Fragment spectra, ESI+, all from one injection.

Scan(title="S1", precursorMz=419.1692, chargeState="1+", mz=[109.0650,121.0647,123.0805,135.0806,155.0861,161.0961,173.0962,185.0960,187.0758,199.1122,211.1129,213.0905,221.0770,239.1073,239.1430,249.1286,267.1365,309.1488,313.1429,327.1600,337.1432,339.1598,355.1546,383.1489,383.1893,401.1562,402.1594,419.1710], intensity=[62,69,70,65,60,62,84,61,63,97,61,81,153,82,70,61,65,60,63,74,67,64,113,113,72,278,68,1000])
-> Neutral losses: 2 H2O to 383.1489, CH2O2 + H2O to 355.1546, C6H12O6 to 239.1073. Fragments with one fitting formula: 161.0961 C11H13O+, 155.0861 C12H11+, 135.0806 C9H11O+, 123.0805 C8H11O+, 121.0647 C8H9O+, 109.0650 C7H9O+. No confident formula. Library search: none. Retention time: 5.1 min.

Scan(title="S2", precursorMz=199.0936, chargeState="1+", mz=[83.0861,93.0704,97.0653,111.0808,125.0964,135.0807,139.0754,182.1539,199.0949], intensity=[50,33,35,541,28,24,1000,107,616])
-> Candidate ion formulas, none certain: C8H16NaO4+ (score 0.10, explains 75%). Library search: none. Retention time: 5.1 min.

Scan(title="S3", precursorMz=636.3804, chargeState="1+", mz=[87.0446,89.0603,103.0394,103.0760,113.0605,117.0550,131.0704,133.0861,147.1015,161.0804,177.1128,205.1074], intensity=[492,1000,812,490,60,840,112,595,134,73,111,83], annotation=["C4H7O2+","C4H9O2+","C4H7O3+","C5H11O2+","C6H9O2+","C5H9O3+","C6H11O3+","C6H13O3+","C7H15O3+","C7H13O4+","C8H17O4+","C9H17O5+"])
-> Tentatively COC(=O)COCCOCCOCCOCCOCCOCCOCCOCCOCCOCCOCCOCCO (C27H54O15, [M+NH4]+). Confidence 0.68. Retention time: 5.2 min.
Ranked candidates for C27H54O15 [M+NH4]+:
- COC(=O)COCCOCCOCCOCCOCCOCCOCCOCCOCCOCCOCCOCCO, p=0.68
- O=C(O)CCOCCOCCOCCOCCOCCOCCOCCOCCOCCOCCOCCOCCO, p=0.06
- none of these, p=0.26

Scan(title="S4", precursorMz=606.3328, mz=[87.0447,89.0602,103.0394,103.0757,117.0549,131.0701,133.0859,147.0652,161.0807,163.0970,177.1121,235.1173], intensity=[144,162,609,55,1000,48,98,69,113,24,23,29], annotation=["C4H7O2+","C4H9O2+","C4H7O3+","C5H11O2+","C5H9O3+ from *CCOCC(=O)OC","C6H11O3+","C6H13O3+","C6H11O4+","C7H13O4+ from *CCOCCOCC(=O)OC","","",""])
-> [M+NH4]+ of C25H48O15, probably COC(=O)COCCOCCOCCOCCOCCOCCOCCOCCOCCOCCOCC(=O)O. Likely class: Carboxylic acids and derivatives. Confidence 0.71. Retention time: 5.2 min.
Ranked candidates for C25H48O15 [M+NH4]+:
- COC(=O)COCCOCCOCCOCCOCCOCCOCCOCCOCCOCCOCC(=O)O, p=0.71
- none of these, p=0.29

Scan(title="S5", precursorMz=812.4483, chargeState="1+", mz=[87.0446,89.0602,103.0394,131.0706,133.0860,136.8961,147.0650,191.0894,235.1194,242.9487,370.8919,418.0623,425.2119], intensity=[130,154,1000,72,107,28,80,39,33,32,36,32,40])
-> Fragments with one fitting formula: 133.0860 C6H13O3+, 131.0706 C6H11O3+, 103.0394 C4H7O3+, 89.0602 C4H9O2+, 87.0446 C4H7O2+. Possible markers: 89.0602 (polyethylene glycol unit). No confident formula. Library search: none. Retention time: 5.3 min.

Scan(title="S6", precursorMz=452.1911, chargeState="1+", mz=[87.0446,89.0602,102.0678,103.0391,108.9473,109.0648,123.0804,129.0545,131.0701,133.0858,161.0963,177.1118,221.1369,271.1332,311.1298,311.1633,325.1436,343.1538,353.1371,353.1749,355.1528,371.1482,371.1868,389.1599,399.1345,399.1811,417.1509,435.1608], intensity=[501,1000,94,474,131,89,103,83,121,608,87,152,83,82,103,88,140,115,104,134,111,160,135,193,213,170,797,276], annotation=["C4H7O2+","C4H9O2+","","C4H7O3+","","C7H9O+","C8H11O+","C6H9O3+","C6H11O3+","C6H13O3+","C11H13O+","C8H17O4+","","C17H19O3+","","","C20H21O4+","C20H23O5+","","","","","","C21H25O7+ (CH5NO2 lost)","","","",""])
-> C22H30NO9+; most likely C22H26O9 as [M+NH4]+. No structure assigned. Confidence 0.80. Retention time: 5.3 min.

Scan(title="S7", precursorMz=650.3592, mz=[87.0446,89.0602,103.0394,103.0758,113.0599,117.0548,117.0912,131.0704,133.0860,147.0651,147.1011,161.0809,163.0961,177.1124,235.1180], intensity=[671,321,651,47,29,1000,34,53,201,59,24,102,21,30,38], annotation=["C4H7O2+","C4H9O2+","C4H7O3+","C5H11O2+","","C5H9O3+ from *CCOCC(=O)OC","","C6H11O3+","C6H13O3+","C6H11O4+","","C7H13O4+ from *CCOCCOCC(=O)OC","","",""])
-> [M+NH4]+ of C27H52O16, probably COC(=O)COCCOCCOCCOCCOCCOCCOCCOCCOCCOCCOCCOCC(=O)O. Confidence 0.70. Retention time: 5.4 min.
Ranked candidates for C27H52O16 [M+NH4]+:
- COC(=O)COCCOCCOCCOCCOCCOCCOCCOCCOCCOCCOCCOCC(=O)O, p=0.70
- none of these, p=0.30

Scan(title="S8", precursorMz=650.3954, mz=[87.0446,89.0602,103.0393,117.0549,131.0707,133.0861,177.1125,219.1217], intensity=[1000,319,77,81,41,174,39,24], annotation=["C4H7O2+","C4H9O2+","C4H7O3+","C5H9O3+","C6H11O3+","C6H13O3+","",""])
-> [M+NH4]+ of C28H56O15, probably CC(=O)OCCOCCOCCOCCOCCOCCOCCOCCOCCOCCOCCOCCOCCO. Confidence 0.74. Retention time: 5.4 min.
Ranked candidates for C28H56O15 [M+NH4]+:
- CC(=O)OCCOCCOCCOCCOCCOCCOCCOCCOCCOCCOCCOCCOCCO, p=0.74
- none of these, p=0.26

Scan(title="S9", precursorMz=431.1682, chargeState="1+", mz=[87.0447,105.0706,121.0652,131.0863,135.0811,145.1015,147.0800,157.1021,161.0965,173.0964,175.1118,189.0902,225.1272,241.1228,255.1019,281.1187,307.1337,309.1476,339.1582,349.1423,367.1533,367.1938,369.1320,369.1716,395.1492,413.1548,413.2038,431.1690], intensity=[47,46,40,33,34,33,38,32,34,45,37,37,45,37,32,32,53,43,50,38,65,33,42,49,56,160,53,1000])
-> Neutral losses: 2 H2O to 395.1492, CH2O2 + H2O to 367.1533. Fragments with one fitting formula: 145.1015 C11H13+, 135.0811 C9H11O+, 121.0652 C8H9O+, 105.0706 C8H9+, 87.0447 C4H7O2+. No confident formula. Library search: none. Retention time: 5.4 min.

Scan(title="S10", precursorMz=354.2849, chargeState="1+", mz=[84.0813,87.0446,89.0603,101.0600,115.0756,117.0913,128.0708,131.0706,133.0866,175.1331,193.1437,210.0371,221.1076,231.1375,233.1750,251.1857,253.0794,253.1045,273.1485,279.0956,291.1235,301.1447,309.2270,319.1203,319.1545,336.1160,337.1266,337.1646], intensity=[79,48,69,32,37,956,1000,42,39,265,82,214,178,36,62,56,517,37,66,78,32,43,487,41,101,114,67,73], annotation=["","C4H7O2+","C4H9O2+","","","C6H13O2+","","C6H11O3+","","C9H19O3+","C9H21O4+","","","","","C12H27O5+","","","","","","","C15H33O6+ (C2H7N lost)","","","","",""])
-> Best ion formula, uncertain: C17H40NO6+. This scan alone may not settle the call. Confidence 0.89. Retention time: 5.4 min.

Scan(title="S11", precursorMz=354.1267, mz=[84.0814,89.0600,101.0601,103.0394,115.0758,117.0912,128.0707,131.0703,175.1328,193.0868,193.1439,210.0373,221.1072,231.1375,253.0792,255.1386,273.1490,279.0948,291.1253,291.1595,301.1435,309.2271,319.1171,319.1544,336.1155,337.1277,337.1638,354.1276], intensity=[51,25,22,94,27,357,688,127,143,24,38,165,167,26,479,20,37,58,25,30,47,264,39,85,65,28,62,1000], annotation=["C5H10N+","","","","","C6H13O2+","C6H10NO2+","","","","","C13H8NS+","C15H13N2+","","C15H13N2S+","","","C17H15N2S+ (C2H5NO2 lost)","","","","","","","","","","precursor"])
-> C19H20N3O2S+; most likely C19H19N3O2S as [M+H]+. No structure assigned. Confidence 0.87. Retention time: 5.5 min.
Ranked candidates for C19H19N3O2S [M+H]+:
- O=C(O)CN1CCN(C2=Nc3ccccc3Sc3ccccc32)CC1 (in silico), p=0.19
- none of these, p=0.81

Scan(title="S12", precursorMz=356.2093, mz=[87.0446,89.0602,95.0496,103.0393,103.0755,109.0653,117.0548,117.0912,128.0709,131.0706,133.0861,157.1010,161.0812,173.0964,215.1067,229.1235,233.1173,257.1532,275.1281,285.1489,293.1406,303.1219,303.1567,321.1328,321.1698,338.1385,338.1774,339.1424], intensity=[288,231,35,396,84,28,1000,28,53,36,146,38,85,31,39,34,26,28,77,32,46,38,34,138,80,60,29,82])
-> Fragments with one fitting formula: 133.0861 C6H13O3+, 128.0709 C6H10NO2+, 117.0548 C5H9O3+, 103.0755 C5H11O2+, 103.0393 C4H7O3+, 89.0602 C4H9O2+, 87.0446 C4H7O2+. Possible markers: 89.0602 (polyethylene glycol unit). No confident formula. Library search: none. Retention time: 5.5 min.

Scan(title="S13", precursorMz=323.2061, chargeState="1+", mz=[101.0601,103.0757,107.0859,109.0652,117.0914,119.0853,123.0805,131.0703,133.1015,135.0804,145.1008,149.0961,157.1010,161.0958,165.0914,171.1168,175.1114,189.0911,203.1065,217.1224,231.1387,241.1221,245.1171,259.1329,287.1292,287.1624,305.1375,305.1750], intensity=[30,154,29,23,89,22,24,1000,25,25,24,24,25,25,22,23,29,25,26,42,27,22,25,43,23,25,64,39], annotation=["","C5H11O2+","","","C6H13O2+","","","C6H11O3+","","","","","","","","","","","","","","","","","","","",""])
-> Best ion formula, uncertain: C15H31O7+. Confidence 0.59. Retention time: 5.5 min.

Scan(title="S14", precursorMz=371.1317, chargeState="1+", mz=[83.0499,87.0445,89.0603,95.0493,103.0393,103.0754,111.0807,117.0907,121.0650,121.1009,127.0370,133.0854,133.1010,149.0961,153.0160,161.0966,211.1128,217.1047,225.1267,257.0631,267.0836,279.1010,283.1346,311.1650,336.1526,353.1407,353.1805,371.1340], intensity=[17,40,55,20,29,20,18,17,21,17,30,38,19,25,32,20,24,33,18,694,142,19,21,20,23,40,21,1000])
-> Fragments with one fitting formula: 89.0603 C4H9O2+, 87.0445 C4H7O2+. No confident formula. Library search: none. Retention time: 5.5 min.

Scan(title="S15", precursorMz=403.1739, chargeState="1+", mz=[109.0650,111.0805,125.0597,135.0811,137.0959,143.0855,161.0954,171.0802,173.0956,187.1114,199.1120,201.0910,213.0914,213.1276,227.1069,279.1384,293.1541,297.1486,311.1646,321.1483,339.1231,339.1600,341.1353,357.1676,367.1549,385.1233,385.1665,403.1744], intensity=[77,50,52,47,52,61,53,59,53,48,48,70,48,61,64,66,59,74,62,58,60,64,61,58,77,57,234,1000], annotation=["C7H9O+","C7H11O+","C7H9O2+","C9H11O+","C9H13O+","C11H11+","C11H13O+","C12H11O+","C12H13O+","C13H15O+","C14H15O+","C13H13O2+","C14H13O2+","C15H17O+","C15H15O2+","C19H19O2+","C20H21O2+","C19H21O3+","C20H23O3+ (C2H4O4 lost)","C21H21O3+ (CH6O4 lost)","C20H19O5+ (C2H8O2 lost)","C21H23O4+ (CH2O2 + H2O lost)","","","C22H23O5+ (2 H2O lost)","","C22H25O6+ (H2O lost)","precursor"])
-> Best ion formula, uncertain: C22H27O7+. May be an in-source fragment. Confidence 0.77. Retention time: 5.5 min.

Scan(title="S16", precursorMz=389.1583, chargeState="1+", mz=[81.0706,161.0963,173.0963,211.1125,215.1070,215.1445,227.1057,239.1431,241.1230,255.1384,269.1549,279.1387,293.1182,297.1482,299.1637,325.1434,325.1800,327.1589,331.1721,335.1643,343.1552,343.1949,344.1502,353.1382,353.1757,371.1456,371.1872,389.1595], intensity=[70,79,57,55,56,61,63,78,65,52,88,55,52,59,67,69,66,52,80,67,99,54,62,73,94,163,146,1000], annotation=["C6H9+","C11H13O+","C12H13O+","C15H15O+","C14H15O2+","C15H19O+","C13H16NaO2+","C17H19O+","C16H17O2+","C17H19O2+","C18H21O2+","","C19H17O3+ (H9NaO4 lost)","C19H21O3+ (H5NaO4 lost)","","","","","","","","","","","","","","precursor"])
-> Best ion formula, uncertain: C19H26NaO7+. Another ion of the same compound would help confirm this. Confidence 0.56. Retention time: 5.6 min.

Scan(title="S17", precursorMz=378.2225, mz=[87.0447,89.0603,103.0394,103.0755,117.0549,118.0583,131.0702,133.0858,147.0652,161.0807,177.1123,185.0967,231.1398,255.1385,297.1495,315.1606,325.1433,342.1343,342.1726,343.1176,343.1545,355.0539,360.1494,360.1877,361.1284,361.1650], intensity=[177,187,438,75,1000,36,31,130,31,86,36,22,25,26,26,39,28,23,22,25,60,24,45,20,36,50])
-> Fragments with one fitting formula: 133.0858 C6H13O3+, 117.0549 C5H9O3+, 103.0755 C5H11O2+, 103.0394 C4H7O3+, 89.0603 C4H9O2+, 87.0447 C4H7O2+. Possible markers: 89.0603 (polyethylene glycol unit). Candidate ion formulas, none certain: C16H32N3O7+ (score 0.10, explains 68%). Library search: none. Retention time: 5.6 min.

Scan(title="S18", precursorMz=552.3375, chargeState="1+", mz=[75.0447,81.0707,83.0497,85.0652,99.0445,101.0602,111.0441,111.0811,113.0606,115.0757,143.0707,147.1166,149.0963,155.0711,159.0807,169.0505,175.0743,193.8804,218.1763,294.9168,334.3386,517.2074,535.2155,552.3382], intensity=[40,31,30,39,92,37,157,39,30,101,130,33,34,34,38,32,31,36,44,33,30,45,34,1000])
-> Fragments with one fitting formula: 149.0963 C10H13O+, 143.0707 C7H11O3+, 115.0757 C6H11O2+, 111.0811 C7H11O+, 111.0441 C6H7O2+, 101.0602 C5H9O2+, 99.0445 C5H7O2+, 85.0652 C5H9O+, 83.0497 C5H7O+, 75.0447 C3H7O2+. No confident formula. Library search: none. Retention time: 5.6 min.

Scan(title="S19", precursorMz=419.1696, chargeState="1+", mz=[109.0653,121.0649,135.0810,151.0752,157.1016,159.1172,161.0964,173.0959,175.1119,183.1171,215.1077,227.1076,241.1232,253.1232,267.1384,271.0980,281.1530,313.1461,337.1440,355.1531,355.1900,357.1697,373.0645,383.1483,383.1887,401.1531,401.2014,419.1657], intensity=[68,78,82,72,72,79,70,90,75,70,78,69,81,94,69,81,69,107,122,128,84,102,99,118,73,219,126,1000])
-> Fragments with one fitting formula: 159.1172 C12H15+, 157.1016 C12H13+, 135.0810 C9H11O+, 121.0649 C8H9O+, 109.0653 C7H9O+. No confident formula. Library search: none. Retention time: 5.6 min.

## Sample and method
Source given for the study: environmental samples
MS platform: Q Exactive
Preparation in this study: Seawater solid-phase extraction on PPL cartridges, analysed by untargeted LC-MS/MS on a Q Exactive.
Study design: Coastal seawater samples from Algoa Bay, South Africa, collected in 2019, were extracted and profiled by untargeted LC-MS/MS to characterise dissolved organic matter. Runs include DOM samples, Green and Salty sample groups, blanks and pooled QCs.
Material: coastal sea water DOM
Extract: PPL solid-phase extraction
Study: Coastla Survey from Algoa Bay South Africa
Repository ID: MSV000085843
